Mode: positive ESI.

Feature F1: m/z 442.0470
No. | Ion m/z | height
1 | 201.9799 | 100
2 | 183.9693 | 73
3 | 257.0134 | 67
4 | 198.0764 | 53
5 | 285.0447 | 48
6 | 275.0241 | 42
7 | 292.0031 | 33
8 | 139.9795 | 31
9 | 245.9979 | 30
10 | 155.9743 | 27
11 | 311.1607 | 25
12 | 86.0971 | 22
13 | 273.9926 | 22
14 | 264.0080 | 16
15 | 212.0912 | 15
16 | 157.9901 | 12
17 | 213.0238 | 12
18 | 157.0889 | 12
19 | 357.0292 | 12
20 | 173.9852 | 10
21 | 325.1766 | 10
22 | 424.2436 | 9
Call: Small ions: 86.0971 C5H12N+. tR 4.5 min.

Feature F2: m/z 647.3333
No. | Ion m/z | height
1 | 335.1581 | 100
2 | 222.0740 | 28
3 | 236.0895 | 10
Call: Formula candidates: C37H47N2O8+ (score 0.12, explains 100%). tR 4.6 min.

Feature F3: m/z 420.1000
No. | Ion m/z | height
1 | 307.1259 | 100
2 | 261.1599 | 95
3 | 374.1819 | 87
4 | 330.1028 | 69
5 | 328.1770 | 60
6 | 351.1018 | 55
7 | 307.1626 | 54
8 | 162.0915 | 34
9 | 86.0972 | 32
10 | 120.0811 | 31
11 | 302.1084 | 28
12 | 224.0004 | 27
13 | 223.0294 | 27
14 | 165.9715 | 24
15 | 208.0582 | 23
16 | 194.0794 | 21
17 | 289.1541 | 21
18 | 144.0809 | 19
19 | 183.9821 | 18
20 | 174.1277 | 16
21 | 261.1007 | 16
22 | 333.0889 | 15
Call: Small ions: 174.1277 C12H16N+, 144.0809 C10H10N+, 120.0811 C8H10N+, 86.0972 C5H12N+. tR 4.6 min.

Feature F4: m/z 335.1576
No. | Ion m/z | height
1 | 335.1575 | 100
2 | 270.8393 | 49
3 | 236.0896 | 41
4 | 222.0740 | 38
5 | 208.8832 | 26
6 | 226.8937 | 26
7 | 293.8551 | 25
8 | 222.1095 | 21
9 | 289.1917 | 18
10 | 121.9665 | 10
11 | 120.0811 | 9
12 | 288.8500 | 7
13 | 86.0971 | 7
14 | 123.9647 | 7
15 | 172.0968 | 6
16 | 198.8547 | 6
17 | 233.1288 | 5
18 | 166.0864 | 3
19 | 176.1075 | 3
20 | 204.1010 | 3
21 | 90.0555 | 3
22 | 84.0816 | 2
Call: Ion formula C15H24N2NaO5+; adduct and structure open. This scan alone may not settle the call. tR 4.6 min.

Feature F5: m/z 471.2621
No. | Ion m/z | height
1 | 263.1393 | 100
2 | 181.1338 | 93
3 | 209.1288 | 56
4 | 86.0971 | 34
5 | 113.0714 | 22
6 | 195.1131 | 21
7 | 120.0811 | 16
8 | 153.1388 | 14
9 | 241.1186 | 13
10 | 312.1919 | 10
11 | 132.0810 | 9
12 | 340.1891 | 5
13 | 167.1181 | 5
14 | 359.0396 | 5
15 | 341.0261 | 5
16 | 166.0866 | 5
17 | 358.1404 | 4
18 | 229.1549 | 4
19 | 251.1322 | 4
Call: Small ions: 167.1181 C9H15N2O+, 153.1388 C9H17N2+, 132.0810 C9H10N+, 120.0811 C8H10N+, 113.0714 C5H9N2O+, 86.0971 C5H12N+. tR 4.6 min.

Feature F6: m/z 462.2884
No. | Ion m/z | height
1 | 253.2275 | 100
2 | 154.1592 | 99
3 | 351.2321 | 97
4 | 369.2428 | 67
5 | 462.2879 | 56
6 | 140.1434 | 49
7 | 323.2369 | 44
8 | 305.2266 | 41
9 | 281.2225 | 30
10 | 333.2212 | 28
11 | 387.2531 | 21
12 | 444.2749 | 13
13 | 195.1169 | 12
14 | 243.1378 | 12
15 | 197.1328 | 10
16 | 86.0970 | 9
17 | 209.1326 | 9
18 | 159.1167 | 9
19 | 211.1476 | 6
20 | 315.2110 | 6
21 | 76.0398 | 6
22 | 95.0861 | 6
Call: Small ions: 159.1167 C12H15+, 154.1592 C10H20N+, 140.1434 C9H18N+, 95.0861 C7H11+, 86.0970 C5H12N+, 76.0398 C2H6NO2+. tR 4.7 min.

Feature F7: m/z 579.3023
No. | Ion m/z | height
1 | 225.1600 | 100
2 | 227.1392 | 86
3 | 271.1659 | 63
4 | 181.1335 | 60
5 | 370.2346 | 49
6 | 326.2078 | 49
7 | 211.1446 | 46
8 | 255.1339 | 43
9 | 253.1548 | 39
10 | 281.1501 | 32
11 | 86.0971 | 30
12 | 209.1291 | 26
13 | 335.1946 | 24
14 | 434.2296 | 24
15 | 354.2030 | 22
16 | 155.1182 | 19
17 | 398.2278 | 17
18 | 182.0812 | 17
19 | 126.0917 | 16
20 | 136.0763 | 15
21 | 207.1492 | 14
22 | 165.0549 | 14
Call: Small ions: 155.1182 C8H15N2O+, 136.0763 C8H10NO+, 126.0917 C7H12NO+, 86.0971 C5H12N+. tR 4.7 min.

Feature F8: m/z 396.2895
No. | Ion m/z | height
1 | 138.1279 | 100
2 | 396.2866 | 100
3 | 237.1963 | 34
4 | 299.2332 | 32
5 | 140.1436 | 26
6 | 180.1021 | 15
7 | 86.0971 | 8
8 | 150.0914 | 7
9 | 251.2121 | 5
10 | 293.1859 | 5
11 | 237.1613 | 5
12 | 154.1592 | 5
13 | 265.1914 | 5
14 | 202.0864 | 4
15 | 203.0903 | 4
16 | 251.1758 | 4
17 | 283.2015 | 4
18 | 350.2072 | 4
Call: Small ions: 154.1592 C10H20N+, 140.1436 C9H18N+, 138.1279 C9H16N+, 86.0971 C5H12N+. tR 4.7 min.

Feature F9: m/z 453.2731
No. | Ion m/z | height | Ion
1 | 86.0971 | 100 | C5H12N+
2 | 181.0974 | 61 | C9H13N2O2+
3 | 245.1862 | 57 | C12H25N2O3+
4 | 223.1080 | 42 | C11H15N2O3+
5 | 191.0818 | 34 | C10H11N2O2+
6 | 294.1814 | 32 | C15H24N3O3+ loss of C7H13NO3
7 | 209.0924 | 30 | C10H13N2O3+
8 | 225.1240 | 19 | C11H17N2O3+
9 | 181.1334 | 16 | C10H17N2O+
10 | 453.2776 | 15 | 
11 | 195.1128 | 15 | C10H15N2O2+
12 | 308.1980 | 14 | C16H26N3O3+ loss of C6H11NO3
13 | 407.2733 | 12 | 
14 | 322.1782 | 8 | 
15 | 209.1289 | 8 | C11H17N2O2+
16 | 132.1022 | 6 | C6H14NO2+
17 | 153.1019 | 6 | C8H13N2O+
18 | 197.1292 | 5 | C10H17N2O2+
19 | 294.1454 | 5 | C14H20N3O4+ loss of C8H17NO2
20 | 113.0713 | 5 | C5H9N2O+
Call: C22H37N4O6+; most likely C22H36N4O6 as [M+H]+. No structure assigned. Confidence 0.78. tR 4.8 min.

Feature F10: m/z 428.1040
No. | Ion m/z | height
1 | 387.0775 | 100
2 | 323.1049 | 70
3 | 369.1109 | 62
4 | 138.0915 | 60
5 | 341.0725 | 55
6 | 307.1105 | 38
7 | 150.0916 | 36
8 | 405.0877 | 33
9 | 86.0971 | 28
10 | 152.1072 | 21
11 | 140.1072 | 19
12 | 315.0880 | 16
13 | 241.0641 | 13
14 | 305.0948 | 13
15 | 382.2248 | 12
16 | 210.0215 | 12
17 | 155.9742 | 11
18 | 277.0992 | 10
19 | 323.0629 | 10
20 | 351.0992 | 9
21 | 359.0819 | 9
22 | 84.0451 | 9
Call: Small ions: 152.1072 C9H14NO+, 150.0916 C9H12NO+, 140.1072 C8H14NO+, 138.0915 C8H12NO+, 86.0971 C5H12N+, 84.0451 C4H6NO+. tR 4.8 min.

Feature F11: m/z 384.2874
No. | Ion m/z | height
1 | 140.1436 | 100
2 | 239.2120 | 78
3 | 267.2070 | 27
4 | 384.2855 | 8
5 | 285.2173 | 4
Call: Small ions: 140.1436 C9H18N+. Formula candidates: C20H38N3O4+ (score 0.15, explains 90%). tR 4.8 min.

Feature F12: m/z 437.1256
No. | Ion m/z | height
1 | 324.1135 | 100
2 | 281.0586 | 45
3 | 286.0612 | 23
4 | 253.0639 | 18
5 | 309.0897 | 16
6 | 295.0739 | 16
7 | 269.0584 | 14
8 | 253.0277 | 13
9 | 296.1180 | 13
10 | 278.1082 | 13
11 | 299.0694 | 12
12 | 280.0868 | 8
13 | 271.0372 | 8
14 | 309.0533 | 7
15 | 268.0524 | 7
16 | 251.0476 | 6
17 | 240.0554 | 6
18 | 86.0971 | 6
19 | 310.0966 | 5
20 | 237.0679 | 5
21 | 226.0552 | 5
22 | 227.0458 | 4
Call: Small ions: 86.0971 C5H12N+. Formula candidates: C25H17N4O4+ (score 0.13, explains 97%). tR 4.9 min.

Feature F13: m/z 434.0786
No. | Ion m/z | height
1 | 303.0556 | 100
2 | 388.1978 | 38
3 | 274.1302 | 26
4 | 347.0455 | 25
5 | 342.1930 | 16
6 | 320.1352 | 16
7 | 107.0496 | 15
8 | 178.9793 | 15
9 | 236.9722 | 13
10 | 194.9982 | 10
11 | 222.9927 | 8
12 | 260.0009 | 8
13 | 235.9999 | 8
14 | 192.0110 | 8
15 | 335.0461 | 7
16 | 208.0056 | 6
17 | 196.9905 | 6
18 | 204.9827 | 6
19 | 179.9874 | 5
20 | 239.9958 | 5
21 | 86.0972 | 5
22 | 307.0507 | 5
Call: Small ions: 107.0496 C7H7O+, 86.0972 C5H12N+. tR 4.9 min.

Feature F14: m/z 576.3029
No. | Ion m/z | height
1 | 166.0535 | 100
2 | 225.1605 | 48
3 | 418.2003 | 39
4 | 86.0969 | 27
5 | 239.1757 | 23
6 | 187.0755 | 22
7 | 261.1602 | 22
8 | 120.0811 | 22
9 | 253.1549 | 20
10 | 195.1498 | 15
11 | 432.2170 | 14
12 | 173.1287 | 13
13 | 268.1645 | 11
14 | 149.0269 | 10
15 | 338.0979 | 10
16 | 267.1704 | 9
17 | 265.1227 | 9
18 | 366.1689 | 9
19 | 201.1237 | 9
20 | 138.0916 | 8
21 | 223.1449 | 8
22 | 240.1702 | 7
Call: Small ions: 173.1287 C8H17N2O2+, 138.0916 C8H12NO+, 120.0811 C8H10N+, 86.0969 C5H12N+. tR 4.9 min.

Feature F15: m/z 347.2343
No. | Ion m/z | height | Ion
1 | 234.1492 | 100 | C14H20NO2+ loss of C6H11NO
2 | 188.1437 | 22 | C13H18N+ loss of C7H13NO3
3 | 154.1229 | 19 | C9H16NO+ loss of C11H15NO2
4 | 182.1179 | 14 | C10H16NO2+ loss of C10H15NO
5 | 230.1176 | 10 | C14H16NO2+ loss of C6H15NO
6 | 120.0813 | 10 | C8H10N+
7 | 154.1592 | 9 | C10H20N+ loss of C10H11NO3
8 | 202.0866 | 8 | C12H12NO2+ loss of C8H19NO
9 | 347.2328 | 7 | C20H31N2O3+ precursor
10 | 230.0822 | 7 | 
11 | 154.0866 | 7 | C8H12NO2+ loss of C12H19NO
12 | 105.0704 | 7 | C8H9+
13 | 234.0742 | 6 | 
14 | 86.0972 | 5 | C5H12N+
Call: C20H31N2O3+; most likely C20H30N2O3 as [M+H]+. No structure assigned. Likely class: Carboxylic acids and derivatives. Confidence 0.86. tR 4.9 min.

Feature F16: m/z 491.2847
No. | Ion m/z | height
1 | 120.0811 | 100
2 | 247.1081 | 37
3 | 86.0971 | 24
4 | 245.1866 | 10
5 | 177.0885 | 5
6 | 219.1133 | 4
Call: Small ions: 120.0811 C8H10N+, 86.0971 C5H12N+. tR 4.9 min.

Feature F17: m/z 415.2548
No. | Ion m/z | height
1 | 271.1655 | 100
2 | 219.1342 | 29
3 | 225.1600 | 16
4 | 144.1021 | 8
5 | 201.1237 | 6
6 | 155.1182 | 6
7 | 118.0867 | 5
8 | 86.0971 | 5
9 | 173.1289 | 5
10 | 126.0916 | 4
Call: Small ions: 155.1182 C8H15N2O+, 144.1021 C7H14NO2+, 118.0867 C5H12NO2+. Formula candidates: C19H35N4O6+ (score 0.45, explains 96%). tR 5.0 min.

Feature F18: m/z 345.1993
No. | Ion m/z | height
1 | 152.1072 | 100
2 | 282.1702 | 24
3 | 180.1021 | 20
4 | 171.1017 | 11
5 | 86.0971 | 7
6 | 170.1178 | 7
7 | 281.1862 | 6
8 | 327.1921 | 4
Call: Small ions: 152.1072 C9H14NO+, 86.0971 C5H12N+. tR 5.0 min.

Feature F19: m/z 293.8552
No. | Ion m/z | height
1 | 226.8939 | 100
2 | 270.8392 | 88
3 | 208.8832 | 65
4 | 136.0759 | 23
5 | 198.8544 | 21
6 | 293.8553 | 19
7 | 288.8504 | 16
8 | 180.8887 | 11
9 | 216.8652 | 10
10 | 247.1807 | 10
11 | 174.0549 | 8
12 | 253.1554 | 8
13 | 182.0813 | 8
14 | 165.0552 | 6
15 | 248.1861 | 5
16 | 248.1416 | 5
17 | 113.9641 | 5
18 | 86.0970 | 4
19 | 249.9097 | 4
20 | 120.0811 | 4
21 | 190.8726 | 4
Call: Likely inorganic or metal-containing ion. Confidence 0.80. tR 5.1 min.

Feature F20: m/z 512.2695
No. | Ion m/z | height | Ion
1 | 351.2321 | 100 | C24H31O2+ loss of C2H11NO5S
2 | 369.2430 | 68 | C24H33O3+ loss of C2H9NO4S
3 | 512.2697 | 53 | C26H42NO7S+ precursor
4 | 323.2377 | 46 | C23H31O+ loss of C3H11NO6S
5 | 305.2265 | 42 | C23H29+
6 | 494.2581 | 32 | C26H40NO6S+ loss of H2O
7 | 126.0223 | 25 | C2H8NO3S+
8 | 86.0971 | 25 | C5H12N+
9 | 120.0812 | 22 | C8H10N+
10 | 333.2217 | 20 | C24H29O+ loss of C2H13NO6S
11 | 387.2545 | 14 | C24H35O4+ loss of C2H7NO3S
12 | 197.1322 | 10 | C15H17+
13 | 195.1168 | 10 | C15H15+
14 | 159.1173 | 10 | C12H15+
15 | 223.1486 | 8 | C17H19+
16 | 269.1536 | 8 | C18H21O2+
17 | 209.1317 | 8 | 
18 | 199.1478 | 8 | C15H19+
19 | 243.1387 | 7 | C16H19O2+
20 | 147.1168 | 7 | C11H15+
21 | 211.1481 | 7 | C16H19+
22 | 241.1227 | 6 | C16H17O2+
Call: C26H42NO7S+; most likely C26H41NO7S as [M+H]+. No structure assigned. Confidence 0.81. tR 5.1 min.

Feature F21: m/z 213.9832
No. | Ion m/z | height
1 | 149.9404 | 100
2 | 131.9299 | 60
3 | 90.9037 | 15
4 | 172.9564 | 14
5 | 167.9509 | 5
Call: Likely inorganic or metal-containing ion. Confidence 0.80. tR 5.1 min.

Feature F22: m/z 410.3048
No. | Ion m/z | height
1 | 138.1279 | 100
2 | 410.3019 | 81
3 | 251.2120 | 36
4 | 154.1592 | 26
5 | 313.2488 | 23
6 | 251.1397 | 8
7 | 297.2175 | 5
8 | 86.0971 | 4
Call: Small ions: 154.1592 C10H20N+, 138.1279 C9H16N+. tR 5.2 min.

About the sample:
Acquired on: Q Exactive
Preparation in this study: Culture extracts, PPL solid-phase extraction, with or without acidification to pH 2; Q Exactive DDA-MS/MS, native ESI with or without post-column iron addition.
This injection: method: native ESI with post-column iron addition; medium: iron-free medium; run type: medium control; extract: PPL SPE, not acidified
Data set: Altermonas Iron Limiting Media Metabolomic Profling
